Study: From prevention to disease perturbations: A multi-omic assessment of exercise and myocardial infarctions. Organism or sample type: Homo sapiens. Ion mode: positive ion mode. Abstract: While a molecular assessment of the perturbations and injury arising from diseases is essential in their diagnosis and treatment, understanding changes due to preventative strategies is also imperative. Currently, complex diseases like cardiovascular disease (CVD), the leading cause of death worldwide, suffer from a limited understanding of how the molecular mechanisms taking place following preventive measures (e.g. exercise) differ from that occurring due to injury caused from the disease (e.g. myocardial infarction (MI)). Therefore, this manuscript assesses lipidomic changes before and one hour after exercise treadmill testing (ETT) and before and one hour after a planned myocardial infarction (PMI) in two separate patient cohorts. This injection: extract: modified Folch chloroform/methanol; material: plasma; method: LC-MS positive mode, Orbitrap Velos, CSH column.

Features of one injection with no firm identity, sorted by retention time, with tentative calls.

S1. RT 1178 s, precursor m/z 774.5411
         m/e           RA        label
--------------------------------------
     184.068            4
     385.295           33
     390.278          100  C27H36NO+
     756.591           18
Identity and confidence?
The ion is C45H77NO7P+. Class: Glycerophospholipids. This scan alone may not settle the call. Estimated probability 0.98.

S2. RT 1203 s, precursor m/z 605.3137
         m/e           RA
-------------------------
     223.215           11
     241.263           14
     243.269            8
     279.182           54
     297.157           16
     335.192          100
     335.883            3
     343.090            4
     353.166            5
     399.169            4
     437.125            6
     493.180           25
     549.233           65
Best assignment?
The ion is C33H51O6P2+. This scan alone may not settle the call.

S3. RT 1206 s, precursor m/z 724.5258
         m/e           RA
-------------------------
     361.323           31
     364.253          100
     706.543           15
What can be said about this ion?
Best ion formula, uncertain: C41H75NO7P+. Class: Glycerophospholipids. Estimated probability 0.61.

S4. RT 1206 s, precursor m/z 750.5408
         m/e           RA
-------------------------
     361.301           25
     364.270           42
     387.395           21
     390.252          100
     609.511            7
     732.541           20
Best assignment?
Best ion formula, uncertain: C43H77NO7P+. Class: Glycerophospholipids. This scan alone may not settle the call. Estimated probability 0.78.

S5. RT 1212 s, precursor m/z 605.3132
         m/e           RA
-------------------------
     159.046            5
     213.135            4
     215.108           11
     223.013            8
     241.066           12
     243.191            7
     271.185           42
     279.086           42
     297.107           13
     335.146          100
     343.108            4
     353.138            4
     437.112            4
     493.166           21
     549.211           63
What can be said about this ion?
The ion is C33H51O6P2+. This scan alone may not settle the call.

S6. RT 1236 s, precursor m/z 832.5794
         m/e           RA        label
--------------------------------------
     146.982           37 C2H5NaO4P+
     341.305            7  C21H41O3+
     489.238            4 C25H39NaO6P+
     627.534           15  C41H71O4+
     649.517          100
     773.508           17 C43H75NaO8P+ (loss of C3H9N)
     832.582            4 C46H84NNaO8P+ precursor
Identity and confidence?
A weak lead: PC 38:4, C46H84NO8P, [M+Na]+. Estimated probability 0.50.

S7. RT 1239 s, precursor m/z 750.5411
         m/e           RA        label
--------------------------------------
     359.258           28  C23H35O3+
     390.449            3
     392.270          100
     609.539            4
     625.570           10
     626.555            7
     732.560           15
What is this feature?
C43H77NO7P+; most likely C43H76NO7P as [M+H]+. No structure assigned. Class: Glycerophospholipids. Estimated probability 0.84.

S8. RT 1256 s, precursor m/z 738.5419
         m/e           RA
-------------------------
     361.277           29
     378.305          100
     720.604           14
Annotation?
The ion is C42H77NO7P+. Class: Glycerophospholipids. This scan alone may not settle the call. Estimated probability 0.97.

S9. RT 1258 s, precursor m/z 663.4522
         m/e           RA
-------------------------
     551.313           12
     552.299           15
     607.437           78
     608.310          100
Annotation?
The ion is C42H64O4P+. This scan alone may not settle the call. Much of the strong signal is not assigned to this ion.

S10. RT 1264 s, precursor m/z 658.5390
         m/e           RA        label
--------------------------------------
      93.070            4      C7H9+
      95.085            8     C7H11+
      97.101            3
     107.085            4     C8H11+
     109.101            6     C8H13+
     117.069            4
     119.085            4
     121.101           10     C9H13+
     123.117            3
     131.086            6    C10H11+
     133.101            5    C10H13+
     135.117            8    C10H15+
     145.101            7    C11H13+
     147.117            3
     149.132            3
     157.101            3
     159.117            6    C12H15+
     161.132            3
     173.132            6    C13H17+
     175.148            4
     185.133            3
     187.148            5    C14H19+
     201.164           11    C15H21+
     265.252            5   C18H33O+
     267.211            9    C20H27+
     285.221            7   C20H29O+
     339.289          100  C21H39O3+
     359.258           10  C23H35O3+
Identity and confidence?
Best ion formula, uncertain: C41H72NO5+.

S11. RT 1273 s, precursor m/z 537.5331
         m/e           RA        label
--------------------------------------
     253.264            8  C16H33N2+
     254.248           28  C16H32NO+
     255.252            3
     271.275           13 C16H35N2O+
     281.296           27  C18H37N2+
     282.279          100  C18H36NO+
     283.282           12
     299.306           49 C18H39N2O+
     300.309            6
     309.327            8  C20H41N2+
     310.310           29  C20H40NO+
     311.314            4
     327.337           12 C20H43N2O+
     537.536            3 C34H69N2O2+ precursor
Which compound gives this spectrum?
Tentatively N-[2-(hexadecanoylamino)ethyl]hexadecanamide, CCCCCCCCCCCCCCCC(=O)NCCNC(=O)CCCCCCCCCCCCCCC or a related isomer (C34H68N2O2, [M+H]+). Class: Fatty Acyls. Estimated probability 0.56.
Candidates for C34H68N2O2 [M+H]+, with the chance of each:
N-[2-(hexadecanoylamino)ethyl]hexadecanamide, CCCCCCCCCCCCCCCC(=O)NCCNC(=O)CCCCCCCCCCCCCCC: 56%
CCCCCCCCCCCCCCCCCC(=O)NCCNC(=O)CCCCCCCCCCCCC (in silico): 4%
none of these: 40%

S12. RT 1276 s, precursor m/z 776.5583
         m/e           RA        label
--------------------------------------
      95.020            5
     146.982           10
     184.073          100 C5H15NO4P+
     185.076           16
     204.144            5
     286.724            5
     294.315           22   C20H40N+
     307.095            6
     315.370            5
     337.039            5
     344.126            4 C15H23NO6P+
     385.274           34  C25H37O3+
     392.289            9
     408.946            6
     483.072            5
     580.887            5
     633.655            5
     652.538            7
     665.043            6
What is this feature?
Best ion formula, uncertain: C45H79NO7P+.

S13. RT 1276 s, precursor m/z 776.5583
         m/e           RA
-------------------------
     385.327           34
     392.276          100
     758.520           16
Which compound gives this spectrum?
Best ion formula, uncertain: C45H79NO7P+. This scan alone may not settle the call.

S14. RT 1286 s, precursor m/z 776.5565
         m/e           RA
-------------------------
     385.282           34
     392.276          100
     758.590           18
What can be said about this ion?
Best ion formula, uncertain: C45H79NO7P+.

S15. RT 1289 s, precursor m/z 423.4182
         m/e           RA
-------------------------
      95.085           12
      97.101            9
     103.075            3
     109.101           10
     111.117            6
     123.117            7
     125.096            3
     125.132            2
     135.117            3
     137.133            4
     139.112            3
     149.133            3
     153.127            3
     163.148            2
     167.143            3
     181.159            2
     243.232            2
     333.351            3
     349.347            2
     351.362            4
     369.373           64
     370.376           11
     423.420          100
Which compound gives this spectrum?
Formula candidates: C28H55O2+ (score 0.89, explains 93%). If right, neutral C28H54O2, [M+H]+. Under C28H55O2+: peaks explained: 369.373 C24H49O2+, 351.362 C24H47O+, 333.351 C24H45+, 167.143 C11H19O+, 153.127 C10H17O+, 149.133 C11H17+, 139.112 C9H15O+, 137.133 C10H17+, 135.117 C10H15+, 125.096 C8H13O+, 123.117 C9H15+, 111.117 C8H15+, 109.101 C8H13+, 97.101 C7H13+, 95.085 C7H11+. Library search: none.
